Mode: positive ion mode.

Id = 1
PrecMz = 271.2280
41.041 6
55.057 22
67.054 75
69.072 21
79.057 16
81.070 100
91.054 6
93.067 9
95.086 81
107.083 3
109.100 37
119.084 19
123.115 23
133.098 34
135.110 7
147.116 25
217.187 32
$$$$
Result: Tentative composition C16H31O3+. This ion alone may not settle the call. (p = 0.89). Observed at 7.7 min.
Peak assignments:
  67.054 C5H7+
  81.070 C6H9+ loss of C10H22O3
  91.054 C7H7+ loss of C9H24O3
  95.086 C7H11+ loss of C9H20O3
  147.116 C11H15+ loss of C5H16O3

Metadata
Source given for the study: unidentified soil organisms
Acquired on: TripleTOF 5600
Method: positive mode, TripleTOF 5600
Material: soil
Project: Nitrogen deposition soil samples
Keywords: untargeted soil metabolomics
